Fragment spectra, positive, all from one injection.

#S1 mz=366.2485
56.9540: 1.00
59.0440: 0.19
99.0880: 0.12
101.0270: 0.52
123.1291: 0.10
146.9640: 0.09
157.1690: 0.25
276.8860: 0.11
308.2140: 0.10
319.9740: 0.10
No annotation. RT = 2.7 min

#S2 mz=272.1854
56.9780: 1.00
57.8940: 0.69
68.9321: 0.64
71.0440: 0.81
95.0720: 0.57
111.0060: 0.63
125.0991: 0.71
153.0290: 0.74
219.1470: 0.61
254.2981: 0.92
Not annotated. RT = 2.7 min

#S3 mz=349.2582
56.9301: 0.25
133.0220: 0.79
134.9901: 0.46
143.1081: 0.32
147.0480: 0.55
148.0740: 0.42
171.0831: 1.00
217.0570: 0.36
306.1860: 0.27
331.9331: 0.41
No annotation. RT = 2.7 min

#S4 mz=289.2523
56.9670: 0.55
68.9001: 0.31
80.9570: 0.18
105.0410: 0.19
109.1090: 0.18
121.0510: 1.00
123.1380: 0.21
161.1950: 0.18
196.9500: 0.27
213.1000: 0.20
Unassigned. RT = 2.7 min

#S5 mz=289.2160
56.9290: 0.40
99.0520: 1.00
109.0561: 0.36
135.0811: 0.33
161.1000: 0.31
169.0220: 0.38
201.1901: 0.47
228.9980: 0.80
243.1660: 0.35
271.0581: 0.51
Tentative composition C19H29O2+. Much of the strong signal is not assigned to this ion. RT = 2.7 min

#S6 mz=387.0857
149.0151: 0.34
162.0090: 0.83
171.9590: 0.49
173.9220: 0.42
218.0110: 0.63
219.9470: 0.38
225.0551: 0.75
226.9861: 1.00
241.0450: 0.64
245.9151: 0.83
No annotation. RT = 2.8 min

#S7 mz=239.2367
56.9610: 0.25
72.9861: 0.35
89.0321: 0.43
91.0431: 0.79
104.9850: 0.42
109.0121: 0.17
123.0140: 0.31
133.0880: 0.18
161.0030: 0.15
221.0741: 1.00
Unassigned. RT = 2.8 min

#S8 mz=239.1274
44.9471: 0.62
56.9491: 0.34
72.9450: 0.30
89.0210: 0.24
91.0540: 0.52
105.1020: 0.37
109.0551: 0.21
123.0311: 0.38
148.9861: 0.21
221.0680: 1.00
Not annotated. RT = 2.8 min

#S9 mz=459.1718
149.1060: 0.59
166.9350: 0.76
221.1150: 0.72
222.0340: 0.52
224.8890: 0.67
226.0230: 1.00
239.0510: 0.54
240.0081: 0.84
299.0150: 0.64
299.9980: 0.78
No annotation. RT = 2.8 min

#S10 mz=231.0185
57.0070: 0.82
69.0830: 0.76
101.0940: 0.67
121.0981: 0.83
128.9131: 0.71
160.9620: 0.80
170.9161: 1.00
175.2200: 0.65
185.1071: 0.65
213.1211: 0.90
No annotation. RT = 2.8 min

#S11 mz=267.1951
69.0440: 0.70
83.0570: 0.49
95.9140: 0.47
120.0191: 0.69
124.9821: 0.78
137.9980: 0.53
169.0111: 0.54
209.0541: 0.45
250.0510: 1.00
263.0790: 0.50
Not annotated. RT = 2.8 min

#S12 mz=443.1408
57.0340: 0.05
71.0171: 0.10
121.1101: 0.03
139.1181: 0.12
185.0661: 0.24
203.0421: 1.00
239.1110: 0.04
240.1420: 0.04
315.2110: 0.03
Formula candidates: C17H23N4O10+ (56% of fragment height). RT = 2.8 min

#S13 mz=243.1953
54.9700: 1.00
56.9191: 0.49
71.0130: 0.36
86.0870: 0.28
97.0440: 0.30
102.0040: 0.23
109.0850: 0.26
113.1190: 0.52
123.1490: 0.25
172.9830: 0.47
Tentative composition C14H27O3+. Another ion of the same compound would help confirm this. Much of the strong signal is not assigned to this ion. RT = 2.8 min

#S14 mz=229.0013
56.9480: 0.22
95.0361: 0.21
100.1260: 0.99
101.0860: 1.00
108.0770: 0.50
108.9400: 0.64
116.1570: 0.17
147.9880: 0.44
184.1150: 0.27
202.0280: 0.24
Not annotated. RT = 2.9 min

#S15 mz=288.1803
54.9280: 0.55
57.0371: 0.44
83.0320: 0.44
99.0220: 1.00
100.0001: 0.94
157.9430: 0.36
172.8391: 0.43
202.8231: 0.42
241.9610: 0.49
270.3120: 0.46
Tentative composition C14H26NO5+. Much of the strong signal is not assigned to this ion. RT = 2.9 min

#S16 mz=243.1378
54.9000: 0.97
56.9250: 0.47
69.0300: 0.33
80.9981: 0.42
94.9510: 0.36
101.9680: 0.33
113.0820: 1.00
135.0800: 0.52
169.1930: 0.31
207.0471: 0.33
No confident match or formula. RT = 2.9 min

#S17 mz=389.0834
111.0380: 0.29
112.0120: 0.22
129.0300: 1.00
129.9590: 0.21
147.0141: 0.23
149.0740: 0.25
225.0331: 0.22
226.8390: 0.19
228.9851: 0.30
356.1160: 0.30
Not annotated. RT = 2.9 min

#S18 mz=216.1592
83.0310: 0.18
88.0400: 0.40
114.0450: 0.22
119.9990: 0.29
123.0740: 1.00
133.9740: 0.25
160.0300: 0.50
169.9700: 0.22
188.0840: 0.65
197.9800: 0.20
Tentative composition C11H22NO3+. Much of the strong signal is not assigned to this ion. RT = 2.9 min

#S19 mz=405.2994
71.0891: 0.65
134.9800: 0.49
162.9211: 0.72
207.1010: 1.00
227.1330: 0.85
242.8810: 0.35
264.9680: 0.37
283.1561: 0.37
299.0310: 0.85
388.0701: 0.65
Tentative composition C25H41O4+. Much of the strong signal is not assigned to this ion. RT = 2.9 min

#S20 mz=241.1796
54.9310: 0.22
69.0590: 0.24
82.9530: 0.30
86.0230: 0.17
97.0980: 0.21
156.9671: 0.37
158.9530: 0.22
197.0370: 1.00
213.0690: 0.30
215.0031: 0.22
Unknown. RT = 3.0 min

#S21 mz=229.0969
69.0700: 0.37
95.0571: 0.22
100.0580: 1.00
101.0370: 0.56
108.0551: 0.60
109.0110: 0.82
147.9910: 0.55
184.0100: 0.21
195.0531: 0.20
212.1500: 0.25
Not annotated. RT = 3.0 min

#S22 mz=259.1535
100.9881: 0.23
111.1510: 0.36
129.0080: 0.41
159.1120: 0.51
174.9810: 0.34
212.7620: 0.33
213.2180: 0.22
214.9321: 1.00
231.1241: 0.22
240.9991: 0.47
No annotation. RT = 3.0 min

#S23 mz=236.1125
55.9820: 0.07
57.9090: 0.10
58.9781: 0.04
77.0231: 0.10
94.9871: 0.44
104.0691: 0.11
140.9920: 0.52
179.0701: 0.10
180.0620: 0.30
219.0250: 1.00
Losses from the precursor: C5H8O4 to 104.0691. RT = 3.0 min

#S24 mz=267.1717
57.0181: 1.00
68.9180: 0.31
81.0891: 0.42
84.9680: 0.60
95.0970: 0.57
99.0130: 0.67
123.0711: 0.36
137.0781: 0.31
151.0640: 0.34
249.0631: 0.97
Not annotated. RT = 3.0 min

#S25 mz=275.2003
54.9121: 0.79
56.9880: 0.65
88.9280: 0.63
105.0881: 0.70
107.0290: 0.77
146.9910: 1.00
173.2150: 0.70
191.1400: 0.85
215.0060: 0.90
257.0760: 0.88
Unknown. RT = 3.0 min

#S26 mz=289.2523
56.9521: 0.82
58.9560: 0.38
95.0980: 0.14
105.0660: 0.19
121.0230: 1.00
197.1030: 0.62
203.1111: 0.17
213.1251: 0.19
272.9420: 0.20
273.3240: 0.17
No annotation. RT = 3.1 min

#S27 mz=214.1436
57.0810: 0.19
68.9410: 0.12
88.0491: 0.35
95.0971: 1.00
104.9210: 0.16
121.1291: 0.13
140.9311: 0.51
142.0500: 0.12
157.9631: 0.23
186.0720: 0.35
Tentative composition C11H20NO3+. Much of the strong signal is not assigned to this ion. RT = 3.1 min

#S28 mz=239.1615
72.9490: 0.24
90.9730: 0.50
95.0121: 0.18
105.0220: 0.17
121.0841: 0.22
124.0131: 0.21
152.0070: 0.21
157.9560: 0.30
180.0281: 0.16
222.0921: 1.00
No confident match or formula. RT = 3.1 min

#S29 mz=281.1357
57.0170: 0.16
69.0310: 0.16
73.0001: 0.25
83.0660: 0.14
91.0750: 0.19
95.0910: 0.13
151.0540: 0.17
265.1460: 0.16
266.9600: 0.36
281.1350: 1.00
Unassigned. RT = 3.1 min

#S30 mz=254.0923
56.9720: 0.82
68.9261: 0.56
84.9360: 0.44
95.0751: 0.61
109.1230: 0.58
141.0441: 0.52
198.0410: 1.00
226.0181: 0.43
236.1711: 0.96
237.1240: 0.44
Not annotated. RT = 3.1 min

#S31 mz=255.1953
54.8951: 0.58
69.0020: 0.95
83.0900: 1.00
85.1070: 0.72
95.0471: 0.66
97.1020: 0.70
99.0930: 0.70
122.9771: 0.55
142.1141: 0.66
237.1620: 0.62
Tentative composition C15H27O3+. Another ion of the same compound would help confirm this. Much of the strong signal is not assigned to this ion. RT = 3.1 min

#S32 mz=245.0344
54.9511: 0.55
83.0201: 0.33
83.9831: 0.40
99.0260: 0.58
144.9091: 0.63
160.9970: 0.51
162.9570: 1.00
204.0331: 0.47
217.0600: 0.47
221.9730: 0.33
No confident match or formula. RT = 3.1 min

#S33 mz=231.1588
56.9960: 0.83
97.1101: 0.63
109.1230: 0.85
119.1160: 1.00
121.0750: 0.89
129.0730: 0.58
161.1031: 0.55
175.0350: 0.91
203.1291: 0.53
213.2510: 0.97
Unknown. RT = 3.1 min

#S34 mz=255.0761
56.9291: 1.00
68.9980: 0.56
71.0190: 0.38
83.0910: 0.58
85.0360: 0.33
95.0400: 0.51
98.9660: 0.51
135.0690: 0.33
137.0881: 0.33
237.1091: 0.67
Unassigned. RT = 3.1 min

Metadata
Sample origin: Homo sapiens
Instrument: Orbitrap Eclipse
Material: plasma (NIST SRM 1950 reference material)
Method: MS/MS in quadrupole linear ion trap
Project: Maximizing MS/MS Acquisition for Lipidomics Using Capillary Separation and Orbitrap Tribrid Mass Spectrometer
Keywords: lipidomics, nanoLC, tribrid instrument
Accession: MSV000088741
